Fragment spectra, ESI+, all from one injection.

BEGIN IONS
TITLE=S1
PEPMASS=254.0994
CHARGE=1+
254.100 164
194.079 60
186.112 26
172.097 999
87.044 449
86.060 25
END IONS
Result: By mass alone: 87.044 C4H7O2+. No confident formula. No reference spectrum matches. RT 327 s.

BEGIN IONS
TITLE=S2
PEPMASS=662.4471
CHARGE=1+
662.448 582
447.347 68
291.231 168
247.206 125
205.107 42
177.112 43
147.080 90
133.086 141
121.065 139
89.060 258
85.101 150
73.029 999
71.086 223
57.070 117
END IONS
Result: By mass alone: 133.086 C6H13O3+, 121.065 C8H9O+, 89.060 C4H9O2+, 85.101 C6H13+, 73.029 C3H5O2+, 71.086 C5H11+, 57.070 C4H9+. Possible markers: 89.060 (polyethylene glycol unit). No confident formula. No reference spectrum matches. RT 331 s.

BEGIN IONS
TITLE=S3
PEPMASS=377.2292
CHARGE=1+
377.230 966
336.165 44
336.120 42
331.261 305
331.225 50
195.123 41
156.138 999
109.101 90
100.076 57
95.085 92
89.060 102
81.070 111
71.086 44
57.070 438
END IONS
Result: By mass alone: 156.138 C9H18NO+, 109.101 C8H13+, 100.076 C5H10NO+, 95.085 C7H11+, 89.060 C4H9O2+, 81.070 C6H9+, 57.070 C4H9+. No confident formula. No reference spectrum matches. RT 341 s.

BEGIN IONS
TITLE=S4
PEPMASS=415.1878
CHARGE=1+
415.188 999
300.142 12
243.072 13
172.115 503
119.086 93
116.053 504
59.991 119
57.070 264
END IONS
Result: By mass alone: 119.086 C9H11+, 57.070 C4H9+. No confident formula. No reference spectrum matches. RT 345 s.

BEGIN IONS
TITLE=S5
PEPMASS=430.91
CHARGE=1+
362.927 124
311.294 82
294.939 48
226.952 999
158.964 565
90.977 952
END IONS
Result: Likely inorganic or metal-containing ion. Confidence 0.80. RT 427 s.

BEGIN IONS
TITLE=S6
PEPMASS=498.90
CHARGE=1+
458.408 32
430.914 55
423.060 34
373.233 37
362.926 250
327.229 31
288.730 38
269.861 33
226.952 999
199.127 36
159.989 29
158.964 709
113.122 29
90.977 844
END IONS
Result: Likely inorganic or metal-containing ion. Confidence 0.80. RT 427 s.

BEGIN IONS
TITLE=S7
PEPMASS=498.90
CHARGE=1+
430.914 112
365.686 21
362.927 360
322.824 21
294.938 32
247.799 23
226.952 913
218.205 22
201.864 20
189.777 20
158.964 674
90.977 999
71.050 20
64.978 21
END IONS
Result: Likely inorganic or metal-containing ion. Confidence 0.80. RT 458 s.

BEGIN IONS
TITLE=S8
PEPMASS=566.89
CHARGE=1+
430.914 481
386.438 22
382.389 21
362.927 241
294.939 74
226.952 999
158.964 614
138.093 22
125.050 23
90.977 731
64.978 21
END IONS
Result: Likely inorganic or metal-containing ion. Confidence 0.80. RT 459 s.

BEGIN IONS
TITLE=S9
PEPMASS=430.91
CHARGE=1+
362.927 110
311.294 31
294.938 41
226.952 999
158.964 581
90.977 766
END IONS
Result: Likely inorganic or metal-containing ion. Confidence 0.80. RT 459 s.

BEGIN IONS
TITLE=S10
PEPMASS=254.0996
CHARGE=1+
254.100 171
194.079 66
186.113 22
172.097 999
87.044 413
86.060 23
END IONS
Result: By mass alone: 87.044 C4H7O2+. No confident formula. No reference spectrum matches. RT 460 s.

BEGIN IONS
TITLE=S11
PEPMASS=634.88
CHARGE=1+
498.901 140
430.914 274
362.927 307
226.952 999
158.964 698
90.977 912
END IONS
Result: Likely inorganic or metal-containing ion. Confidence 0.80. RT 460 s.

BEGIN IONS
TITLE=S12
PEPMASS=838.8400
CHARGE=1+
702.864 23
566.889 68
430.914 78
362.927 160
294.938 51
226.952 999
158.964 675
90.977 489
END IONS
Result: Probably not a sample metabolite as such: salt cluster ion, C12H8O20F6Na11+. This scan alone may not settle the call. Confidence 0.91. RT 461 s.

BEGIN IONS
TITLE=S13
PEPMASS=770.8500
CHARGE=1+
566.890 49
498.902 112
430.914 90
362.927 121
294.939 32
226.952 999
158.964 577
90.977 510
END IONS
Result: Probably not a sample metabolite as such: salt cluster ion, C11H7O18F6Na10+. This scan alone may not settle the call. Confidence 0.88. RT 462 s.

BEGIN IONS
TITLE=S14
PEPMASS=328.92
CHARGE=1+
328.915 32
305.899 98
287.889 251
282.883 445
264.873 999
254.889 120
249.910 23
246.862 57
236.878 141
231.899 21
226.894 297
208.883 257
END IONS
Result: Likely inorganic or metal-containing ion. Confidence 0.80. RT 466 s.

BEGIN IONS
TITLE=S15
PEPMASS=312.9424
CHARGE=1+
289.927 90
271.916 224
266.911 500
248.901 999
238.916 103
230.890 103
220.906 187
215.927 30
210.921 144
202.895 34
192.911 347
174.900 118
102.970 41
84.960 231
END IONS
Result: Likely inorganic or metal-containing ion. Confidence 0.80. RT 466 s.

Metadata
Instrument: Q-Exactive
Study design: Non-targeted MS/MS screening of natural products from the methanotroph Methylobacter tundripaludum. Wild type, a knockout mutant and 15N-labelled cultures were analysed, along with chromatographic fractions for structure elucidation.
Run type: blank
Dataset: Methylobacter Natural Product Discovery
Tags: Natural Products, Mass spectrometry, MS/MS, Discovery
MassIVE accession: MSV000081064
